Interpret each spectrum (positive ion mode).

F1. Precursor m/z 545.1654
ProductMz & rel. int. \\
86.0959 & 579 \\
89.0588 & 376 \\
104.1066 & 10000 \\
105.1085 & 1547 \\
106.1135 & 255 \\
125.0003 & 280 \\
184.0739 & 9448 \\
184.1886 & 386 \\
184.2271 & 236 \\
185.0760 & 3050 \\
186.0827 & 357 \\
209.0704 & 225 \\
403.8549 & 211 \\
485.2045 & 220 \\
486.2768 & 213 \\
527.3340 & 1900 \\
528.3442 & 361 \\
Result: Fragments with one fitting formula: 104.1066 C5H14NO+, 86.0959 C5H12N+. Often a marker: 104.1066 (choline); isomers are possible. Formula: undetermined. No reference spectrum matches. Retention 14.9 min.

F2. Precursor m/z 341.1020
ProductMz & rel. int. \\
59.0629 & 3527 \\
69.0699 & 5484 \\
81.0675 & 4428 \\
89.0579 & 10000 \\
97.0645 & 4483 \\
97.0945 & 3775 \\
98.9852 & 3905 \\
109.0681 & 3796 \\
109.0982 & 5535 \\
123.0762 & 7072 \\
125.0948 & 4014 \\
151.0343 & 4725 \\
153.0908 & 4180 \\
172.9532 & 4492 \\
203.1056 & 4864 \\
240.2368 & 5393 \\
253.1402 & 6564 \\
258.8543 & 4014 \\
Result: Fragments with one fitting formula: 69.0699 C5H9+. Formula: undetermined. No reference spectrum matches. Retention 14.9 min.

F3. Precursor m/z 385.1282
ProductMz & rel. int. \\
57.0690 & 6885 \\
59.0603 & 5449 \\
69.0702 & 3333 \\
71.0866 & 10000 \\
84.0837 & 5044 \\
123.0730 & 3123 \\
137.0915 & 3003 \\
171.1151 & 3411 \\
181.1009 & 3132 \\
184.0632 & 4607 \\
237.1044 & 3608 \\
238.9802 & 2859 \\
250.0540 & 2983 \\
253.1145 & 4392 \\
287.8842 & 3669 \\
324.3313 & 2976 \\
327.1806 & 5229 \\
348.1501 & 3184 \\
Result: Fragments with one fitting formula: 69.0702 C5H9+, 59.0603 C2H7N2+, 57.0690 C4H9+. Formula: undetermined. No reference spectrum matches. Retention 15.0 min.

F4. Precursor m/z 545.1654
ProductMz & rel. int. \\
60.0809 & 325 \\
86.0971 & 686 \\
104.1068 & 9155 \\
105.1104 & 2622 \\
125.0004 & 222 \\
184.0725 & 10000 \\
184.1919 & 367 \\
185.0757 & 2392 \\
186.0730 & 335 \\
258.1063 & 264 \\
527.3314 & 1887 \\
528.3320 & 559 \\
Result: Fragments with one fitting formula: 104.1068 C5H14NO+, 86.0971 C5H12N+. Often a marker: 104.1068 (choline); isomers are possible. Formula: undetermined. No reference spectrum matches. Retention 15.0 min.

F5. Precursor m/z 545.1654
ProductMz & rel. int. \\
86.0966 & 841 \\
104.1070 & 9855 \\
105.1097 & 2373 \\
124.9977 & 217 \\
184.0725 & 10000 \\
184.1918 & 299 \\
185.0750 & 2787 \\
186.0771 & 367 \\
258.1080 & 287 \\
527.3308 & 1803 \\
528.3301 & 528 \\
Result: Fragments with one fitting formula: 104.1070 C5H14NO+, 86.0966 C5H12N+. Often a marker: 104.1070 (choline); isomers are possible. Formula: undetermined. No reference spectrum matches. Retention 15.1 min.

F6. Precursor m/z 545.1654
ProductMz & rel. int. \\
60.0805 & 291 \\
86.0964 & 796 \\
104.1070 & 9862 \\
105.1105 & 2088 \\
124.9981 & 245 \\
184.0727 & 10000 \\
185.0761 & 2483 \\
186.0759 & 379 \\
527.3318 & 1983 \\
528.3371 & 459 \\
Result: Fragments with one fitting formula: 104.1070 C5H14NO+, 86.0964 C5H12N+. Often a marker: 104.1070 (choline); isomers are possible. Formula: undetermined. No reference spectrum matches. Retention 15.1 min.

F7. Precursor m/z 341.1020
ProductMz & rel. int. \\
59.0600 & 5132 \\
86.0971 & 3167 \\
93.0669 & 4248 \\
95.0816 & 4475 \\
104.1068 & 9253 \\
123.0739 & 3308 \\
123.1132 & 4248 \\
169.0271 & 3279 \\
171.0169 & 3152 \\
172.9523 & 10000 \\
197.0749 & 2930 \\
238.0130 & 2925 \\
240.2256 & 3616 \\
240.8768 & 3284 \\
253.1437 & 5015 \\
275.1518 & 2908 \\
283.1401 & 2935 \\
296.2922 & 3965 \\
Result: Fragments with one fitting formula: 104.1068 C5H14NO+, 86.0971 C5H12N+, 59.0600 C2H7N2+. Often a marker: 104.1068 (choline), 86.0971 (leucine or isoleucine immonium); isomers are possible. Formula: undetermined. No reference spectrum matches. Retention 15.2 min.

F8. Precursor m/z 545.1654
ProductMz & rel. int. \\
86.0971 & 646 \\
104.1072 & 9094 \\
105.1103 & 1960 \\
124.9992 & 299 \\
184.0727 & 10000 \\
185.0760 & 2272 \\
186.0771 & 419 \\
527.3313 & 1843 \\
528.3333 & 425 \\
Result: Fragments with one fitting formula: 104.1072 C5H14NO+, 86.0971 C5H12N+. Often a marker: 104.1072 (choline); isomers are possible. Formula: undetermined. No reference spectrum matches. Retention 15.2 min.

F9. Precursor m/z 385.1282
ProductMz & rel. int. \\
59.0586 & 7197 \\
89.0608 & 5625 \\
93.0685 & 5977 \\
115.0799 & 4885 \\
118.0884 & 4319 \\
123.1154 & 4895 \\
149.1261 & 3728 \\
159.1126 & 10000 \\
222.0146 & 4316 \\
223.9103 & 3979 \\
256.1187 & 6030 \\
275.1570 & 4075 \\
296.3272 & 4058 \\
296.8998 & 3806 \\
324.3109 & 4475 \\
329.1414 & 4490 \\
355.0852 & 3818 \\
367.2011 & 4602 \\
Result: Best ion formula, uncertain: C21H21O7+. Some main peaks are unassigned, so the spectrum may be mixed. Retention 15.2 min.

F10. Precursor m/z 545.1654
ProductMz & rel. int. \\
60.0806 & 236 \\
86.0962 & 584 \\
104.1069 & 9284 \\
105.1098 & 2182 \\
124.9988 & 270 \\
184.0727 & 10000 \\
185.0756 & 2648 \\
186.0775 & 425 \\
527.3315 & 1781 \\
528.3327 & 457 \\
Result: Fragments with one fitting formula: 104.1069 C5H14NO+, 86.0962 C5H12N+. Often a marker: 104.1069 (choline); isomers are possible. Formula: undetermined. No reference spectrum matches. Retention 15.2 min.

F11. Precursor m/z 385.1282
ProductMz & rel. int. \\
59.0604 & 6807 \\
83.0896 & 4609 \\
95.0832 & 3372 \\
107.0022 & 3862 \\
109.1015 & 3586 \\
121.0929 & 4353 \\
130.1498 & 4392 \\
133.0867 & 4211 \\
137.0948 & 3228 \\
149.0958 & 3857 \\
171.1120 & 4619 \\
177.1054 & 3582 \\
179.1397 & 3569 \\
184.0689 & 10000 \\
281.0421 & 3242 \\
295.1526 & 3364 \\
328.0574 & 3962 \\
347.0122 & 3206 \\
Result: Fragments with one fitting formula: 109.1015 C8H13+, 59.0604 C2H7N2+. Formula: undetermined. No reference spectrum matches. Retention 15.3 min.

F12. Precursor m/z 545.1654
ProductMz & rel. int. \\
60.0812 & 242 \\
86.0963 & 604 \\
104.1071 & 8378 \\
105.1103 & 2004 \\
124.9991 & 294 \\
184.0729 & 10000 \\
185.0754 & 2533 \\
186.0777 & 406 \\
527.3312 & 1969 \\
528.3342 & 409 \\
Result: Fragments with one fitting formula: 104.1071 C5H14NO+, 86.0963 C5H12N+. Often a marker: 104.1071 (choline); isomers are possible. Formula: undetermined. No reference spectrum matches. Retention 15.3 min.

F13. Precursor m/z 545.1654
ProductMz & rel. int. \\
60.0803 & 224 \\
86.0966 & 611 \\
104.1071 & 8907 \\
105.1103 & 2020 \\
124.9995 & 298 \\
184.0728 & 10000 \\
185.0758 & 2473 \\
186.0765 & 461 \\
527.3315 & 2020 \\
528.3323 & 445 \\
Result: Fragments with one fitting formula: 104.1071 C5H14NO+, 86.0966 C5H12N+. Often a marker: 104.1071 (choline); isomers are possible. Formula: undetermined. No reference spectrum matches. Retention 15.4 min.

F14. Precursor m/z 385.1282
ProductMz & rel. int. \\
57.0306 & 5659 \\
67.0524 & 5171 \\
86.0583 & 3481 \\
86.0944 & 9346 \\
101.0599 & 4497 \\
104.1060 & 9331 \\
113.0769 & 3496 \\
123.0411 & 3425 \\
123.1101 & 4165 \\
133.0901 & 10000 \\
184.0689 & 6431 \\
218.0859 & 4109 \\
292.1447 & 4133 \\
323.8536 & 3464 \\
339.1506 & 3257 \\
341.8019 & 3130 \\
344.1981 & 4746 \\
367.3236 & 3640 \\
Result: Fragments with one fitting formula: 104.1060 C5H14NO+, 101.0599 C5H9O2+. Often a marker: 104.1060 (choline); isomers are possible. Formula: undetermined. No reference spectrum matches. Retention 15.4 min.

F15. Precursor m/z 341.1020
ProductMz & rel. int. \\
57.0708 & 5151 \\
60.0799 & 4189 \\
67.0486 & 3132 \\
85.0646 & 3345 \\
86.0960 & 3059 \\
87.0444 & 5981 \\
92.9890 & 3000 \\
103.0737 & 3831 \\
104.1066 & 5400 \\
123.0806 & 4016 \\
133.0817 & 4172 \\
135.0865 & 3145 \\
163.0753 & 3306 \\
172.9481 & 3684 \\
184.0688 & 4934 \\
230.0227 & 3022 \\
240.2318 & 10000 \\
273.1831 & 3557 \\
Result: Fragments with one fitting formula: 123.0806 C8H11O+, 104.1066 C5H14NO+, 87.0444 C4H7O2+, 86.0960 C5H12N+, 60.0799 C3H10N+. Often a marker: 104.1066 (choline), 86.0960 (leucine or isoleucine immonium); isomers are possible. Formula: undetermined. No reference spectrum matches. Retention 15.4 min.

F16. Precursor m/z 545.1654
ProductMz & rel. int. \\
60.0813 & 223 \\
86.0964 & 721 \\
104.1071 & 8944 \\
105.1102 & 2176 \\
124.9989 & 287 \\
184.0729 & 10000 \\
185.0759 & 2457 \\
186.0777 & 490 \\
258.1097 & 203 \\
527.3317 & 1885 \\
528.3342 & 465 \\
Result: Fragments with one fitting formula: 104.1071 C5H14NO+, 86.0964 C5H12N+. Often a marker: 104.1071 (choline); isomers are possible. Formula: undetermined. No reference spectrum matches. Retention 15.4 min.

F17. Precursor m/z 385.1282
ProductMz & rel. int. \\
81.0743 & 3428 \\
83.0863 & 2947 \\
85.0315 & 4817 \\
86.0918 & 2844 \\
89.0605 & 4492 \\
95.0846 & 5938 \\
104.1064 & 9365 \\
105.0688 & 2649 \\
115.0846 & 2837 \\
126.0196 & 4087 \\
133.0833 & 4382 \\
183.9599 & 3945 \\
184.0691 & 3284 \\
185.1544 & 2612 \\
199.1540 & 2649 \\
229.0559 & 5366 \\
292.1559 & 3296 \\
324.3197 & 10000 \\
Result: Fragments with one fitting formula: 105.0688 C8H9+, 104.1064 C5H14NO+, 95.0846 C7H11+. Often a marker: 104.1064 (choline); isomers are possible. Formula: undetermined. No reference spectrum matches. Retention 15.4 min.

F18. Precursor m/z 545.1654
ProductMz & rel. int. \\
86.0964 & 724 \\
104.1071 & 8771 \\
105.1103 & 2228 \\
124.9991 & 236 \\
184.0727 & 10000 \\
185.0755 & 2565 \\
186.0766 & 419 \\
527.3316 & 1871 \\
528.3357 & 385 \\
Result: Fragments with one fitting formula: 104.1071 C5H14NO+, 86.0964 C5H12N+. Often a marker: 104.1071 (choline); isomers are possible. Formula: undetermined. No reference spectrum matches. Retention 15.5 min.

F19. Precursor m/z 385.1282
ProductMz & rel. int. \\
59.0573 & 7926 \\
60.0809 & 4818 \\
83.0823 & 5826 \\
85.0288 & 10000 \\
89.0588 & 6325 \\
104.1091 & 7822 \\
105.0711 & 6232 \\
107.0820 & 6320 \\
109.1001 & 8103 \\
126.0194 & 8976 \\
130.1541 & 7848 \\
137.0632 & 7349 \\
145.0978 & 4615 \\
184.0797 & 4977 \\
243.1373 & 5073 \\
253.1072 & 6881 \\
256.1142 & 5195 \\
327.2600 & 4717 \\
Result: Best ion formula, uncertain: C21H21O7+. Some main peaks are unassigned, so the spectrum may be mixed. Retention 15.5 min.

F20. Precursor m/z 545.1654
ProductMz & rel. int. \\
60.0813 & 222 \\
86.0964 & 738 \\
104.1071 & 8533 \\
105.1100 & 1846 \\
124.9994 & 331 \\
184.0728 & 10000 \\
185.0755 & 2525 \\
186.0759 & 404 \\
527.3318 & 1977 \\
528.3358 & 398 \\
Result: Fragments with one fitting formula: 104.1071 C5H14NO+, 86.0964 C5H12N+. Often a marker: 104.1071 (choline); isomers are possible. Formula: undetermined. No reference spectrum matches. Retention 15.5 min.

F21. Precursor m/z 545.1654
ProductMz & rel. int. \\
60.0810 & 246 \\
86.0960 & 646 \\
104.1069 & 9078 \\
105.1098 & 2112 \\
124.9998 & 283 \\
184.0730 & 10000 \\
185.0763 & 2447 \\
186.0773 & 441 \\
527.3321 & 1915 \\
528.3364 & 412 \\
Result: Fragments with one fitting formula: 104.1069 C5H14NO+, 86.0960 C5H12N+. Often a marker: 104.1069 (choline); isomers are possible. Formula: undetermined. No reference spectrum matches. Retention 15.6 min.

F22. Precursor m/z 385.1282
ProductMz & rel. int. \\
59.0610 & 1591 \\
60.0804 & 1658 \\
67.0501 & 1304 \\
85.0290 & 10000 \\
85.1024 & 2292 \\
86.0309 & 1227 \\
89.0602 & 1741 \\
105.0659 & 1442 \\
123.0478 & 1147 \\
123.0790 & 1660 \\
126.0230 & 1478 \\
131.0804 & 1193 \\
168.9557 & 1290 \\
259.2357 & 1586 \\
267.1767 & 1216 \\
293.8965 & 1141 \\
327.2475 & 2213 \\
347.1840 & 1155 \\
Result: Best ion formula, uncertain: C21H21O7+. This scan alone may not settle the call. Some main peaks are unassigned, so the spectrum may be mixed. Retention 15.6 min.

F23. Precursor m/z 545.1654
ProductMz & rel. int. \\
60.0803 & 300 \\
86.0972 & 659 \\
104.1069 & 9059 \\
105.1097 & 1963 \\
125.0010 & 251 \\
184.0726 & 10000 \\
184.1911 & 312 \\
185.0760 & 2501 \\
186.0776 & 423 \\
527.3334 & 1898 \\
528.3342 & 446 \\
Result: Fragments with one fitting formula: 104.1069 C5H14NO+, 86.0972 C5H12N+. Often a marker: 104.1069 (choline); isomers are possible. Formula: undetermined. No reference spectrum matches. Retention 15.7 min.

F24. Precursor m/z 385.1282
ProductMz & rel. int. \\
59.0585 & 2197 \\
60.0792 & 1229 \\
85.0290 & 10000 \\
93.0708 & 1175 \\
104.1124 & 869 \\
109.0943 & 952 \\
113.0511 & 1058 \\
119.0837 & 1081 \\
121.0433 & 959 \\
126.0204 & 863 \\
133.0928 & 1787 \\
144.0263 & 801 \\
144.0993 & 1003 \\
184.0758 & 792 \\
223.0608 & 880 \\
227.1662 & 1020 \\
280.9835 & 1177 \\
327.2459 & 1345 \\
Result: Best ion formula, uncertain: C21H21O7+. Retention 15.7 min.

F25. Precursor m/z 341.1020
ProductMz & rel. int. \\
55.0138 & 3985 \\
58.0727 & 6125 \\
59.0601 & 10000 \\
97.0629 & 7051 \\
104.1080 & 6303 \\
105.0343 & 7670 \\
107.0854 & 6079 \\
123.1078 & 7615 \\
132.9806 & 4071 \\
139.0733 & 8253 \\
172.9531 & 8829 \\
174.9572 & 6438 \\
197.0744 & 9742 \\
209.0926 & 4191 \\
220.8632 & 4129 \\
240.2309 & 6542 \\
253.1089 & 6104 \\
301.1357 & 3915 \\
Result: Fragments with one fitting formula: 107.0854 C8H11+, 59.0601 C2H7N2+. Formula: undetermined. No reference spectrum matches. Retention 15.7 min.

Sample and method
Organism: Homo sapiens
MS platform: 6520 Quadrupole Time-of-Flight LC/MS
Preparation in this study: Curcumin incubated with human liver microsomes in vitro; analysed by LC-QTOF MS on an Agilent 6520.
Study design: In vitro metabolism of curcumin by human liver microsomes, analysed by LC-MS to detect curcumin metabolites.
Setting: in vitro incubation
Treatment: curcumin
Material: human liver microsomes
Dataset: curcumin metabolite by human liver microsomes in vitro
